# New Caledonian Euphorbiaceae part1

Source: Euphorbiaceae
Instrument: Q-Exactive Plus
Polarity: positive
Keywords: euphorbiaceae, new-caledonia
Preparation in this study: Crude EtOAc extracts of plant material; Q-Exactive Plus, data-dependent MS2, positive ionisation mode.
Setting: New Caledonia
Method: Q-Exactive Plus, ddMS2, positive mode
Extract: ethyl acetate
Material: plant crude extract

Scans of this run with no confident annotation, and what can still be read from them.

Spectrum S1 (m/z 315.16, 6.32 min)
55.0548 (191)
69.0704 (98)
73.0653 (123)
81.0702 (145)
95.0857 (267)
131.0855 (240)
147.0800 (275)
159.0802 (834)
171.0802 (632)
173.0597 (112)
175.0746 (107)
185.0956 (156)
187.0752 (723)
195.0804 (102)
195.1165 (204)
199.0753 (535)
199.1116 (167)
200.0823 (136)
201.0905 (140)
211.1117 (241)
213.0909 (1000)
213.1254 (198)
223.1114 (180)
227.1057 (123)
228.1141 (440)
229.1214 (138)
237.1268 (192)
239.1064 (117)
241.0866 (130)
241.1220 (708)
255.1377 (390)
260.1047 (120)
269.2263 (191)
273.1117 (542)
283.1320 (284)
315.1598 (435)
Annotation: Reads as calcium adduct ion (CaC16H28O2Na+).

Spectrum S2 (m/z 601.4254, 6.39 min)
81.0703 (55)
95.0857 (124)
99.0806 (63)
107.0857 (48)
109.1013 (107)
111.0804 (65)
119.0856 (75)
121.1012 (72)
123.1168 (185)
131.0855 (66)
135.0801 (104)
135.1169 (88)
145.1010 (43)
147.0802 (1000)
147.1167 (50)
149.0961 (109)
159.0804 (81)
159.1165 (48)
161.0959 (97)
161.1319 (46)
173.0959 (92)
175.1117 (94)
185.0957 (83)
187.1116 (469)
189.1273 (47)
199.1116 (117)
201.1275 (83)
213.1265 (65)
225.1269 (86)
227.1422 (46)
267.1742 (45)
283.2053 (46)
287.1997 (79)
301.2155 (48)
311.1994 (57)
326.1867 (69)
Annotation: Fragments with one fitting formula: 149.0961 C10H13O+, 147.1167 C11H15+, 135.1169 C10H15+, 135.0801 C9H11O+, 131.0855 C10H11+, 123.1168 C9H15+, 121.1012 C9H13+, 119.0856 C9H11+, 111.0804 C7H11O+, 109.1013 C8H13+, 99.0806 C6H11O+, 95.0857 C7H11+, 81.0703 C6H9+. Formula: undetermined. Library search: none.

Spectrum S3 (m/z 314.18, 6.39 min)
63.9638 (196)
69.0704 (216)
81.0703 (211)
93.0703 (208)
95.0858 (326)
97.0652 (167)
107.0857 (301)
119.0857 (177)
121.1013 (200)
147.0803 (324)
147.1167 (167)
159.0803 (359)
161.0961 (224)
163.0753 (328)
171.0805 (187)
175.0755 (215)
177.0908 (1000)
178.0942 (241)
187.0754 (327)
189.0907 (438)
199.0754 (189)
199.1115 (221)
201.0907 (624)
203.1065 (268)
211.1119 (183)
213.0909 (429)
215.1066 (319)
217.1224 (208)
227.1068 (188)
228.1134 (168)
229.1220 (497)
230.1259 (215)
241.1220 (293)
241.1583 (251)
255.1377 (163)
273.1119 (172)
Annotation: Fragments with one fitting formula: 147.1167 C11H15+, 121.1013 C9H13+, 119.0857 C9H11+, 107.0857 C8H11+, 97.0652 C6H9O+, 95.0858 C7H11+, 93.0703 C7H9+, 81.0703 C6H9+, 69.0704 C5H9+. Formula: undetermined. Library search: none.

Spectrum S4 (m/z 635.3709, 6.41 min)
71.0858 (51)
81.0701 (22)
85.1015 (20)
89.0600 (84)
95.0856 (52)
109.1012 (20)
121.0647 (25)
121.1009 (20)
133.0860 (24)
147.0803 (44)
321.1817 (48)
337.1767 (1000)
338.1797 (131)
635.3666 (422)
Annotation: Fragments with one fitting formula: 95.0856 C7H11+, 89.0600 C4H9O2+, 71.0858 C5H11+. Formula: undetermined. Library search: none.

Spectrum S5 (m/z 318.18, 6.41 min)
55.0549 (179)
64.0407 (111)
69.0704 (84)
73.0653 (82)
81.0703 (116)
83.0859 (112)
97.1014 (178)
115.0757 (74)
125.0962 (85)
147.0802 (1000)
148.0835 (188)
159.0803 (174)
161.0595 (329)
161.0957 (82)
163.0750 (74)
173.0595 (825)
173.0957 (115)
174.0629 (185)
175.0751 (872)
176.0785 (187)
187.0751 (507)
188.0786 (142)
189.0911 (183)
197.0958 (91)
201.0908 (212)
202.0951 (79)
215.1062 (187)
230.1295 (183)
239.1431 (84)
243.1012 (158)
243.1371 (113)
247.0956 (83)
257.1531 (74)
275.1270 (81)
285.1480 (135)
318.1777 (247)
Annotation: Reads as calcium adduct ion (CaC11H31N2O4Na+).

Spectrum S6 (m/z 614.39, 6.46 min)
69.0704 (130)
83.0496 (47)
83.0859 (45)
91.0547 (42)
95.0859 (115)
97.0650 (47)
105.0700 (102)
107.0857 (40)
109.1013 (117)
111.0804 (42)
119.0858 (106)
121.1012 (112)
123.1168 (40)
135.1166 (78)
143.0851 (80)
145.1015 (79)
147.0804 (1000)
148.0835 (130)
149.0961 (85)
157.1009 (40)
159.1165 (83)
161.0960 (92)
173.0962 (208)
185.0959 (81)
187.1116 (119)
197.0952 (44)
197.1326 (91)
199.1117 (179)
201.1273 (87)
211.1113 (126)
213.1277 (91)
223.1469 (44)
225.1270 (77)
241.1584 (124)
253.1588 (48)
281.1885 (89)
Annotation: Fragments with one fitting formula: 159.1165 C12H15+, 149.0961 C10H13O+, 145.1015 C11H13+, 143.0851 C11H11+, 135.1166 C10H15+, 121.1012 C9H13+, 119.0858 C9H11+, 109.1013 C8H13+, 105.0700 C8H9+, 95.0859 C7H11+, 69.0704 C5H9+. Formula: undetermined. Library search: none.

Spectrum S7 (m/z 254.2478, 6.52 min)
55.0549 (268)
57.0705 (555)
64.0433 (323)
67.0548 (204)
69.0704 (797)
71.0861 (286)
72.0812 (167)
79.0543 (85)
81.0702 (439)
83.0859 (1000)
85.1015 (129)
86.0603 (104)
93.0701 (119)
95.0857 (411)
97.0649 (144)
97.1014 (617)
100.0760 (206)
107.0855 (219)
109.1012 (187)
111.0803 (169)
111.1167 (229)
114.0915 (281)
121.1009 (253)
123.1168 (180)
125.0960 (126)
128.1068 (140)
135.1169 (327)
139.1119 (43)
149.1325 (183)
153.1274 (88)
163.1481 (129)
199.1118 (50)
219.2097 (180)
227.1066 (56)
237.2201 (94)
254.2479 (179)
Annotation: Fragments with one fitting formula: 153.1274 C10H17O+, 128.1068 C7H14NO+, 125.0960 C8H13O+, 123.1168 C9H15+, 114.0915 C6H12NO+, 111.1167 C8H15+, 111.0803 C7H11O+, 109.1012 C8H13+, 100.0760 C5H10NO+, 97.1014 C7H13+, 97.0649 C6H9O+, 95.0857 C7H11+, 86.0603 C4H8NO+, 85.1015 C6H13+, 83.0859 C6H11+, 81.0702 C6H9+, 72.0812 C4H10N+, 71.0861 C5H11+, 69.0704 C5H9+, 67.0548 C5H7+. Formula: undetermined. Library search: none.

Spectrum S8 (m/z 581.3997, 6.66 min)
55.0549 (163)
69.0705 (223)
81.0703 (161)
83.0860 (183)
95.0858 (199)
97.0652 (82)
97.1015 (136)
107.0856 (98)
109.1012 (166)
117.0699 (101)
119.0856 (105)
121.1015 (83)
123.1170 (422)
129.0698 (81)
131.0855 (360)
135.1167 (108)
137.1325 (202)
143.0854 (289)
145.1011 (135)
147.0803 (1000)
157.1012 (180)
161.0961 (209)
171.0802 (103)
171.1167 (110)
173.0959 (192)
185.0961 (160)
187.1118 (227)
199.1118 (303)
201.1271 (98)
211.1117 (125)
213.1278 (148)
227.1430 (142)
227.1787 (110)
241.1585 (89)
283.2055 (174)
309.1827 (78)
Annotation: Fragments with one fitting formula: 171.1167 C13H15+, 157.1012 C12H13+, 145.1011 C11H13+, 143.0854 C11H11+, 137.1325 C10H17+, 135.1167 C10H15+, 131.0855 C10H11+, 129.0698 C10H9+, 123.1170 C9H15+, 121.1015 C9H13+, 119.0856 C9H11+, 117.0699 C9H9+, 109.1012 C8H13+, 107.0856 C8H11+, 97.1015 C7H13+, 97.0652 C6H9O+, 95.0858 C7H11+, 83.0860 C6H11+, 81.0703 C6H9+. Formula: undetermined. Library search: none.

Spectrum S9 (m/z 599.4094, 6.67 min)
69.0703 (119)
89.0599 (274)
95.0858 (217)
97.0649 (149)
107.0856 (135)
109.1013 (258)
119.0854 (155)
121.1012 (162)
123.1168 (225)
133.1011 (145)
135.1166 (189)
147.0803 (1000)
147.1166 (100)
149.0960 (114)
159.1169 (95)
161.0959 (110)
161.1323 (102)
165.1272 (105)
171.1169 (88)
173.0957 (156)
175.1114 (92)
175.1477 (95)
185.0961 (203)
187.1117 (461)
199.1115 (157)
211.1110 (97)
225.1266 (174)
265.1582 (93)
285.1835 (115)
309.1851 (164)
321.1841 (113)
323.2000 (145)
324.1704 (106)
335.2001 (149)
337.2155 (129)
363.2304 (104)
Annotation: Fragments with one fitting formula: 171.1169 C13H15+, 165.1272 C11H17O+, 161.1323 C12H17+, 159.1169 C12H15+, 149.0960 C10H13O+, 147.1166 C11H15+, 135.1166 C10H15+, 133.1011 C10H13+, 123.1168 C9H15+, 121.1012 C9H13+, 119.0854 C9H11+, 109.1013 C8H13+, 107.0856 C8H11+, 97.0649 C6H9O+, 95.0858 C7H11+, 89.0599 C4H9O2+, 69.0703 C5H9+. Commonly read as 89.0599 (polyethylene glycol unit), though other structures fit. Formula: undetermined. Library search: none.

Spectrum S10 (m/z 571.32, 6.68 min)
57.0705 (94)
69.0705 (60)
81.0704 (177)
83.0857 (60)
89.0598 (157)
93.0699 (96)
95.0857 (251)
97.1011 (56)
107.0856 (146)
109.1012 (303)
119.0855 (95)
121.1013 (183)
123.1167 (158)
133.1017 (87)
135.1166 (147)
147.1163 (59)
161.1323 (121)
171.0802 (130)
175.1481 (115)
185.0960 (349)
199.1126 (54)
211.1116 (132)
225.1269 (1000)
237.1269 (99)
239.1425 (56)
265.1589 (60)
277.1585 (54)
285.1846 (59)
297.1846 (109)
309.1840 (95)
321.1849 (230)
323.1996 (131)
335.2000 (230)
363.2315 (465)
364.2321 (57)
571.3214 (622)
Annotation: Fragments with one fitting formula: 161.1323 C12H17+, 135.1166 C10H15+, 133.1017 C10H13+, 123.1167 C9H15+, 121.1013 C9H13+, 119.0855 C9H11+, 109.1012 C8H13+, 107.0856 C8H11+, 97.1011 C7H13+, 95.0857 C7H11+, 93.0699 C7H9+, 89.0598 C4H9O2+, 83.0857 C6H11+, 81.0704 C6H9+, 69.0705 C5H9+. Commonly read as 89.0598 (polyethylene glycol unit), though other structures fit. Formula: undetermined. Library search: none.

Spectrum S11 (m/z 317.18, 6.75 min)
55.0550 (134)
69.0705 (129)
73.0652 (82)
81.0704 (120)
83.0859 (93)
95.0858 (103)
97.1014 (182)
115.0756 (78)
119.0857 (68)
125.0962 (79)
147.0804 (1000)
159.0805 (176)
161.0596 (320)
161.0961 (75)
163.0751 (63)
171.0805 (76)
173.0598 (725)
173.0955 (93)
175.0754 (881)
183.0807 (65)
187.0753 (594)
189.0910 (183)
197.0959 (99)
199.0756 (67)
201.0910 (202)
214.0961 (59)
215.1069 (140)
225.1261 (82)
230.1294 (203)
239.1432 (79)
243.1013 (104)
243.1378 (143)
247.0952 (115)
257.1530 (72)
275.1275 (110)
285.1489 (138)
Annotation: Reads as calcium adduct ion (CaC15H32NOCl+).

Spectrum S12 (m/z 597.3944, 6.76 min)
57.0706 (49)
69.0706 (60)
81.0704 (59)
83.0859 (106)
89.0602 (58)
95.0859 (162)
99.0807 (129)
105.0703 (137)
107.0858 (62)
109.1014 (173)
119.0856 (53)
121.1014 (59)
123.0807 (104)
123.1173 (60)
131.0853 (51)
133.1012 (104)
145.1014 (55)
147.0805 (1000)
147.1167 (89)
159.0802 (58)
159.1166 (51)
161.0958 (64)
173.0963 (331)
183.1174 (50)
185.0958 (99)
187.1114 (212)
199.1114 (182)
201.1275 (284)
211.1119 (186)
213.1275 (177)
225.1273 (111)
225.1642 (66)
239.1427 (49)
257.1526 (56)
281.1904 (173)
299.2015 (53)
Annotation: Fragments with one fitting formula: 161.0958 C11H13O+, 159.1166 C12H15+, 147.1167 C11H15+, 145.1014 C11H13+, 133.1012 C10H13+, 131.0853 C10H11+, 123.1173 C9H15+, 123.0807 C8H11O+, 121.1014 C9H13+, 119.0856 C9H11+, 109.1014 C8H13+, 107.0858 C8H11+, 105.0703 C8H9+, 99.0807 C6H11O+, 95.0859 C7H11+, 89.0602 C4H9O2+, 83.0859 C6H11+, 81.0704 C6H9+. Formula: undetermined. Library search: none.

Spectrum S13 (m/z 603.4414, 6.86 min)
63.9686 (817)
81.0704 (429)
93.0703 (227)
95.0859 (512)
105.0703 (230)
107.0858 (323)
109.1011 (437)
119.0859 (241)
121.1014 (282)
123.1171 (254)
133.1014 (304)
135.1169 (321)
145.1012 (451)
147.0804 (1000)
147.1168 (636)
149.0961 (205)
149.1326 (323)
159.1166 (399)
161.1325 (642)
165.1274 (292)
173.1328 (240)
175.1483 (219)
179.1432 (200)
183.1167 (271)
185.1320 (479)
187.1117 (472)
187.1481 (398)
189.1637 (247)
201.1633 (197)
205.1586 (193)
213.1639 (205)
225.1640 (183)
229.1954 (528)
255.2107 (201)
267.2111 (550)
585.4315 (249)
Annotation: Fragments with one fitting formula: 173.1328 C13H17+, 165.1274 C11H17O+, 161.1325 C12H17+, 159.1166 C12H15+, 149.1326 C11H17+, 149.0961 C10H13O+, 147.1168 C11H15+, 145.1012 C11H13+, 135.1169 C10H15+, 133.1014 C10H13+, 123.1171 C9H15+, 121.1014 C9H13+, 119.0859 C9H11+, 109.1011 C8H13+, 107.0858 C8H11+, 105.0703 C8H9+, 95.0859 C7H11+, 93.0703 C7H9+, 81.0704 C6H9+. Formula: undetermined. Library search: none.

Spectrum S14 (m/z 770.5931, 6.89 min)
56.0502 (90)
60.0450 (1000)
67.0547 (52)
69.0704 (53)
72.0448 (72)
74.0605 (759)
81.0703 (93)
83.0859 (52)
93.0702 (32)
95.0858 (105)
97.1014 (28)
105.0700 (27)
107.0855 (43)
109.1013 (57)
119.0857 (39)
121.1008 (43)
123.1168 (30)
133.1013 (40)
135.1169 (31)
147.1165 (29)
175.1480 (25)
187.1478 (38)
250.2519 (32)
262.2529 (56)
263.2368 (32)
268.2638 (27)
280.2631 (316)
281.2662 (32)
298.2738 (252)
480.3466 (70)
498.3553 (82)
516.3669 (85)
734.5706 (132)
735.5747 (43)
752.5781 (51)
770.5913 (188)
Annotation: Fragments with one fitting formula: 109.1013 C8H13+, 95.0858 C7H11+, 83.0859 C6H11+, 81.0703 C6H9+, 74.0605 C3H8NO+, 72.0448 C3H6NO+, 69.0704 C5H9+, 67.0547 C5H7+, 60.0450 C2H6NO+. Formula: undetermined. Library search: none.

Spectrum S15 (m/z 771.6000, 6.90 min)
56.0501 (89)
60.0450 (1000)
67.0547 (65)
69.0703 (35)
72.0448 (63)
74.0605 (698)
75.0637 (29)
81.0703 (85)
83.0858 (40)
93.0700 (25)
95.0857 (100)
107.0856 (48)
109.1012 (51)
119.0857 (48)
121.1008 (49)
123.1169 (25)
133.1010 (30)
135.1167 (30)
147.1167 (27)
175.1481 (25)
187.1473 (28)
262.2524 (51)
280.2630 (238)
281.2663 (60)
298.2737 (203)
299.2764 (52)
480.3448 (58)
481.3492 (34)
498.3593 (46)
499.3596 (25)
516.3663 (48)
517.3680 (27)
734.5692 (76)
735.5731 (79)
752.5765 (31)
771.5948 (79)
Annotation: Fragments with one fitting formula: 109.1012 C8H13+, 95.0857 C7H11+, 81.0703 C6H9+, 74.0605 C3H8NO+, 72.0448 C3H6NO+, 67.0547 C5H7+, 60.0450 C2H6NO+. Formula: undetermined. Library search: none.

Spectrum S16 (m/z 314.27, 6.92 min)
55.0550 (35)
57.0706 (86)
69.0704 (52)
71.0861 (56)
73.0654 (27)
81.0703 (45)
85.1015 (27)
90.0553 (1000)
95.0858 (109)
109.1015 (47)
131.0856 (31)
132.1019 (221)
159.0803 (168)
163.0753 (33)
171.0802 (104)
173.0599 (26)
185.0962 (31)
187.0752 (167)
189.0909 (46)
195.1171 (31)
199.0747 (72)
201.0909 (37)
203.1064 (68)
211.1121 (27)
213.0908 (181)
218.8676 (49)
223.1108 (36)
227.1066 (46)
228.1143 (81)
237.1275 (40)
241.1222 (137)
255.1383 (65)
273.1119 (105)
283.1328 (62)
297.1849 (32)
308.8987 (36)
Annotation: Fragments with one fitting formula: 132.1019 C6H14NO2+, 95.0858 C7H11+, 90.0553 C3H8NO2+, 71.0861 C5H11+, 69.0704 C5H9+. Formula: undetermined. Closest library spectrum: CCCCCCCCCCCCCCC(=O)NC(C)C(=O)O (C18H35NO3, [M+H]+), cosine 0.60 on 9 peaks; too weak to name it.
